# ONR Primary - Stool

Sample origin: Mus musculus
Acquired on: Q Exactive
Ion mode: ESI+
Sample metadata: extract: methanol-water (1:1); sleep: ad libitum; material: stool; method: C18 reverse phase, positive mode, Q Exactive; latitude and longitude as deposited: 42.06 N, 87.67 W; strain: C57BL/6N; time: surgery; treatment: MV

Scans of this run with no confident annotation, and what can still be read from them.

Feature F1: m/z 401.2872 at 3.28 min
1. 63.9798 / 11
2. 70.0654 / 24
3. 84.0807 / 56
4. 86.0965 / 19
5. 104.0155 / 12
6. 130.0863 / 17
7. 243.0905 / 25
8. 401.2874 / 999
Low-mass fragments fit 86.0965 C5H12N+, 84.0807 C5H10N+, 70.0654 C4H8N+.

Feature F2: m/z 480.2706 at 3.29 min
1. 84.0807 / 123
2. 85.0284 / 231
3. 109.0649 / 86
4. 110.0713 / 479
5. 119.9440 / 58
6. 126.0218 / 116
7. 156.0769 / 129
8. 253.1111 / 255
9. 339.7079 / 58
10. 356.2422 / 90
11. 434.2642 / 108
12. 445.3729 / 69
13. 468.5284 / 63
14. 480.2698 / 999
Mass differences fit CH2O2 to 434.2642. Low-mass fragments fit 156.0769 C6H10N3O2+, 110.0713 C5H8N3+, 85.0284 C4H5O2+.

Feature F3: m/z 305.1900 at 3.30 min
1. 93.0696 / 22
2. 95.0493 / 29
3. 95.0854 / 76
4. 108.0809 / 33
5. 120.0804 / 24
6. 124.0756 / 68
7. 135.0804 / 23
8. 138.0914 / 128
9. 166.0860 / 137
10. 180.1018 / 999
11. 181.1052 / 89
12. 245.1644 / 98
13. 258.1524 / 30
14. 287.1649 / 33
Low-mass fragments fit 95.0854 C7H11+.

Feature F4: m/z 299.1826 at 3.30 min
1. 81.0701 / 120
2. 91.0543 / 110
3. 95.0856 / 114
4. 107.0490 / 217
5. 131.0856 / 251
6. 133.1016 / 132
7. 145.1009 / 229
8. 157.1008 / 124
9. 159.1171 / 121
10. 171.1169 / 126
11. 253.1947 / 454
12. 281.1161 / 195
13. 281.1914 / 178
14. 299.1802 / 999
Low-mass fragments fit 145.1009 C11H13+, 133.1016 C10H13+, 131.0856 C10H11+.

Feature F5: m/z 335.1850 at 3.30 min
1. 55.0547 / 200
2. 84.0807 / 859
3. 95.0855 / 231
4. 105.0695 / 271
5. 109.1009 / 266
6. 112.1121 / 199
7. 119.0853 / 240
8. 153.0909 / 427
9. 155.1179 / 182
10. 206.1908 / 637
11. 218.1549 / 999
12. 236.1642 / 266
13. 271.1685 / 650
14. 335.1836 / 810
Mass differences fit CH2O2 + H2O to 271.1685. Low-mass fragments fit 109.1009 C8H13+, 105.0695 C8H9+, 84.0807 C5H10N+.

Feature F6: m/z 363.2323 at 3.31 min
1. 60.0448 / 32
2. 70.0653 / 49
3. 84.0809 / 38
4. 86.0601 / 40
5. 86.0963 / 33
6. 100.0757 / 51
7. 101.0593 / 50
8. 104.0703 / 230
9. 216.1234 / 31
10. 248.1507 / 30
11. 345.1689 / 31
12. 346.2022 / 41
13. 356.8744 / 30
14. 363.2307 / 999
Low-mass fragments fit 104.0703 C4H10NO2+, 100.0757 C5H10NO+, 70.0653 C4H8N+.

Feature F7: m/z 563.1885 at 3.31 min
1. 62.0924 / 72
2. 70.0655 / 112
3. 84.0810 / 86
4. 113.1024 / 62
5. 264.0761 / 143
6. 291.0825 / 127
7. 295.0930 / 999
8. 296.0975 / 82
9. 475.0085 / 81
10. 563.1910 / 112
Low-mass fragments fit 84.0810 C5H10N+, 70.0655 C4H8N+.

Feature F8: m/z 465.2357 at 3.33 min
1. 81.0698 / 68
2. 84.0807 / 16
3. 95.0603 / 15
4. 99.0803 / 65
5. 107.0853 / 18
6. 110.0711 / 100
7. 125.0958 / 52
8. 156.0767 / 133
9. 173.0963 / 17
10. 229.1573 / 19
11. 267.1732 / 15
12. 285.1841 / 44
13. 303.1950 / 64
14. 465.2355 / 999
Ion C25H34N2NaO5+, likely [M+Na]+ of C25H34N2O5; structure open. Another ion of the same compound would help confirm this.

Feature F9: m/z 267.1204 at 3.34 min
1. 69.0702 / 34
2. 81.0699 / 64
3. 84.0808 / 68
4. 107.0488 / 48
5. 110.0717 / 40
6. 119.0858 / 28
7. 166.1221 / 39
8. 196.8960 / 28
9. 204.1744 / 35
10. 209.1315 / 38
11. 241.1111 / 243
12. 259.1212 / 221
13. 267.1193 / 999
Low-mass fragments fit 84.0808 C5H10N+, 81.0699 C6H9+, 69.0702 C5H9+.

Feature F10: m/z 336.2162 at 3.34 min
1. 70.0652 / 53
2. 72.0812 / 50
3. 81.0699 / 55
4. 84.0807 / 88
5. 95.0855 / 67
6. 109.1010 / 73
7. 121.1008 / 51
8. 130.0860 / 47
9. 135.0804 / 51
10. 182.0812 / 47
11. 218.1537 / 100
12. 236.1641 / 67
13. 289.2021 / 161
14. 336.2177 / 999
Tentative composition C19H30NO4+.

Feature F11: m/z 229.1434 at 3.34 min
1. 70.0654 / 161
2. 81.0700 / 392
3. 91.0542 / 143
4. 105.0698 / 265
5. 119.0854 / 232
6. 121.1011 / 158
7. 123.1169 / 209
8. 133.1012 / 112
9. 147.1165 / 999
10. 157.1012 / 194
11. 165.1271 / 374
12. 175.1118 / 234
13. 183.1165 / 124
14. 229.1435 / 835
Mass differences fit 3 H2O to 175.1118, CH2O2 + H2O to 165.1271. Low-mass fragments fit 165.1271 C11H17O+, 123.1169 C9H15+, 81.0700 C6H9+.

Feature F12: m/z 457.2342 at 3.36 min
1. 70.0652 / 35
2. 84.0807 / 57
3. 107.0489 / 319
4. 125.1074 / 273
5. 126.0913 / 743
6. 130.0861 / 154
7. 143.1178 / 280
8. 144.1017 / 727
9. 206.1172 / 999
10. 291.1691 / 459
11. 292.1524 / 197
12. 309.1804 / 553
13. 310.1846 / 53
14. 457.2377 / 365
Tentative composition C25H33N2O6+.
Chance of each structure for C25H32N2O6 [M+H]+: O=C(O)CCCN(CCCNC(=O)CCc1ccc(O)cc1)C(=O)CCc1ccc(O)cc1 (in silico): 0.12; none of these: 0.88

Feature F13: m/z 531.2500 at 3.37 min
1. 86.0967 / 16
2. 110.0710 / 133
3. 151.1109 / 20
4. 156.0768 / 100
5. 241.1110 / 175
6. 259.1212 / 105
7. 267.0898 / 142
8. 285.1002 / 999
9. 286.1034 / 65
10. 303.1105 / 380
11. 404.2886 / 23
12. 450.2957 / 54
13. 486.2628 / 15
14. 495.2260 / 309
Low-mass fragments fit 156.0768 C6H10N3O2+, 110.0710 C5H8N3+.

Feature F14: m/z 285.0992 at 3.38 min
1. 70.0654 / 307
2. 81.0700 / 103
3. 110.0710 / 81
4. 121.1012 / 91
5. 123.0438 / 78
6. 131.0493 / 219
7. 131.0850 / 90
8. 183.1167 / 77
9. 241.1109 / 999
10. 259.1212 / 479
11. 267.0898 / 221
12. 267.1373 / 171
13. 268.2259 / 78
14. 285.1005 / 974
Mass differences fit H2O to 267.0898. Low-mass fragments fit 121.1012 C9H13+, 81.0700 C6H9+, 70.0654 C4H8N+.

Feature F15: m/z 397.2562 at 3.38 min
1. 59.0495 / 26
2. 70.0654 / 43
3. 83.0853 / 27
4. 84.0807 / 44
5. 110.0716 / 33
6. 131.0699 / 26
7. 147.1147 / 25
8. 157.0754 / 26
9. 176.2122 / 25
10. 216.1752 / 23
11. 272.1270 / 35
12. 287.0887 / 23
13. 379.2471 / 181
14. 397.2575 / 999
Low-mass fragments fit 84.0807 C5H10N+, 83.0853 C6H11+, 70.0654 C4H8N+.

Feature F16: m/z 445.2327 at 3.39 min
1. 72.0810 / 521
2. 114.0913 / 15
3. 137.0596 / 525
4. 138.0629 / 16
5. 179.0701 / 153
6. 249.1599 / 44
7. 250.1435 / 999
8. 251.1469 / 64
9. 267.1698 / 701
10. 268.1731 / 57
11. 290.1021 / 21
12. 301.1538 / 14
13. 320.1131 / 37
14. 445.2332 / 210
Tentatively JBIR-94, COc1cc(CCC(=O)NCCCCNC(=O)CCc2ccc(O)c(OC)c2)ccc1O (C24H32N2O6, [M+H]+).
Chance of each structure for C24H32N2O6 [M+H]+: JBIR-94, COc1cc(CCC(=O)NCCCCNC(=O)CCc2ccc(O)c(OC)c2)ccc1O: 0.70; none of these: 0.30

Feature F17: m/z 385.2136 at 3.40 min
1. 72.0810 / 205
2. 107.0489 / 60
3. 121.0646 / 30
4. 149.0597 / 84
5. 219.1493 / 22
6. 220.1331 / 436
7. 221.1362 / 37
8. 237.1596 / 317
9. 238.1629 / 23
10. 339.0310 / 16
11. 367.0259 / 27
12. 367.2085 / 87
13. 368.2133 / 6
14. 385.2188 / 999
Tentative formulas, best first: C19H33N2O4S+ (84% of fragment height). Low-mass fragments fit 121.0646 C8H9O+, 107.0489 C7H7O+, 72.0810 C4H10N+.

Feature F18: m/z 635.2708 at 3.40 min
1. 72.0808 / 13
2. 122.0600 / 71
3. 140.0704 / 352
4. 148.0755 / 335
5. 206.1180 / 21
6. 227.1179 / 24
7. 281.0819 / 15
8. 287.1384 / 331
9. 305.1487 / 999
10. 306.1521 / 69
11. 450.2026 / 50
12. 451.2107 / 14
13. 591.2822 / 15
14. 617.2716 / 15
Ion C33H39N4O9+, likely [M+H]+ of C33H38N4O9; structure open. This scan alone may not settle the call.

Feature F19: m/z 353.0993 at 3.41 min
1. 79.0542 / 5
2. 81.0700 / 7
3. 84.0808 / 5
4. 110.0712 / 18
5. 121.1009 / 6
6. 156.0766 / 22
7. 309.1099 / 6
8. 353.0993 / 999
Tentative formulas, best first: C16H13N6O4+ (100% of fragment height). The first would be C16H12N6O4 as [M+H]+. Mass differences fit CO2 to 309.1099. Low-mass fragments fit 156.0766 C6H10N3O2+, 110.0712 C5H8N3+, 81.0700 C6H9+.

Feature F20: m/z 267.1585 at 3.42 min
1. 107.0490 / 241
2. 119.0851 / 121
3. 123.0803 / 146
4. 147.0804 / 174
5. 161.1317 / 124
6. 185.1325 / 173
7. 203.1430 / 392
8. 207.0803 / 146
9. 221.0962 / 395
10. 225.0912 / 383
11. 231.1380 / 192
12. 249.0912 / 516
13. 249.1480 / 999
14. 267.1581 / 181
Mass differences fit H2O to 249.1480, 2 H2O to 231.1380, CH2O2 + H2O to 203.1430. Low-mass fragments fit 161.1317 C12H17+, 123.0803 C8H11O+, 107.0490 C7H7O+.

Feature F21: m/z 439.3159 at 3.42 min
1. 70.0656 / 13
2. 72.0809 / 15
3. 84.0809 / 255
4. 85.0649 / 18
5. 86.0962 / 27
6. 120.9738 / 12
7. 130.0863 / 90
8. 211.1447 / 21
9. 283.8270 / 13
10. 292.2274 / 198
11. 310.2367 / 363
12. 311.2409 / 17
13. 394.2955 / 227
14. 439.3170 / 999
Tentative composition C24H43N2O5+. This scan alone may not settle the call.

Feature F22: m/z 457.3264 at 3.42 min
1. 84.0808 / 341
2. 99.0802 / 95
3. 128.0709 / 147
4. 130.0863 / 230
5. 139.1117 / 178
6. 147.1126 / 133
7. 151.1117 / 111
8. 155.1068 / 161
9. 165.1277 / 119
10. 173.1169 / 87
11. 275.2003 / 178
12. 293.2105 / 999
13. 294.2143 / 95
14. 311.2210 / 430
Tentative composition C24H45N2O6+. Another ion of the same compound would help confirm this.

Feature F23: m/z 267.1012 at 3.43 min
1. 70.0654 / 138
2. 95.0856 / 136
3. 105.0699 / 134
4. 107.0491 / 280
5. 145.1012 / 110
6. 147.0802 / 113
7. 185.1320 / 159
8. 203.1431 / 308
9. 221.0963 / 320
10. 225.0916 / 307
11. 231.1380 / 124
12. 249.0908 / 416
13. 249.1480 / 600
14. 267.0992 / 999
Mass differences fit H2O to 249.0908, C2H2O to 225.0916, CH2O2 to 221.0963. Low-mass fragments fit 107.0491 C7H7O+, 95.0856 C7H11+, 70.0654 C4H8N+.

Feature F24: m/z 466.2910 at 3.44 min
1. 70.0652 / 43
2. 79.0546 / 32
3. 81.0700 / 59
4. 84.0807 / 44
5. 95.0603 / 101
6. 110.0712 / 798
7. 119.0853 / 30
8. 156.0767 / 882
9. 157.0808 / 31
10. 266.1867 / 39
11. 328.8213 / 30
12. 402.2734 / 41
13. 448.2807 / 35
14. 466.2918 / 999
Tentative composition C24H40N3O6+.

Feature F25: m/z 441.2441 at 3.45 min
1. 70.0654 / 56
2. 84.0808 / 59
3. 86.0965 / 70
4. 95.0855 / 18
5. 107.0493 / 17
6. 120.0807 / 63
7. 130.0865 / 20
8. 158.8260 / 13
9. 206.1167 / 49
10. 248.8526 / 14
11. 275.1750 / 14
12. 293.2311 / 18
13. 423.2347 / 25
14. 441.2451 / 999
Tentative formulas, best first: C18H37N2O10+ (79% of fragment height). The first would be C18H36N2O10 as [M+H]+. Mass differences fit H2O to 423.2347. Low-mass fragments fit 120.0807 C8H10N+, 86.0965 C5H12N+, 84.0808 C5H10N+.

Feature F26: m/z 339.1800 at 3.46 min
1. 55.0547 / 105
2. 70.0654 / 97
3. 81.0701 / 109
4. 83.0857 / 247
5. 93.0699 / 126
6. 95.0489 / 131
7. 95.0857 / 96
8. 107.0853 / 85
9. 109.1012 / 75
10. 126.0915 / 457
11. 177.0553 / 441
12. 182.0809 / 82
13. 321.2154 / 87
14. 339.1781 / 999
Low-mass fragments fit 126.0915 C7H12NO+, 95.0489 C6H7O+, 83.0857 C6H11+.

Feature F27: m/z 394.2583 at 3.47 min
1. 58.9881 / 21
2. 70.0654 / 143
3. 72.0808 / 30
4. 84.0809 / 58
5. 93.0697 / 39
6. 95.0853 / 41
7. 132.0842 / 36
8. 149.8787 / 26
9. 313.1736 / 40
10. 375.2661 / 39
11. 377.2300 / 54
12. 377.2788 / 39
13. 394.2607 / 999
Tentative composition C22H36NO5+. This scan alone may not settle the call.

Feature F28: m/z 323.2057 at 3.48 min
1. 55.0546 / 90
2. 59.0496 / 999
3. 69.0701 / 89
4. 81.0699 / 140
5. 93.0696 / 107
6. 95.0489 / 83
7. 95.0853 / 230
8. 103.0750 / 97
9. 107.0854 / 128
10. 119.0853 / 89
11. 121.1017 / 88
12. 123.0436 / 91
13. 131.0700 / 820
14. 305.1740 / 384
Low-mass fragments fit 131.0700 C6H11O3+, 95.0853 C7H11+, 59.0496 C3H7O+.

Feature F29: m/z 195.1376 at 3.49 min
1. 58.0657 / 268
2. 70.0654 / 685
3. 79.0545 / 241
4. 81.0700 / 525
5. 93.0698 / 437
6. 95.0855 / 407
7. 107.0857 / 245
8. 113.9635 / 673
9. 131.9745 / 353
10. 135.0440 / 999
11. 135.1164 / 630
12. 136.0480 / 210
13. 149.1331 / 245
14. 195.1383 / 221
Mass differences fit CH2O2 to 149.1331, C2H4O2 to 135.1164. Low-mass fragments fit 135.1164 C10H15+, 93.0698 C7H9+, 81.0700 C6H9+.
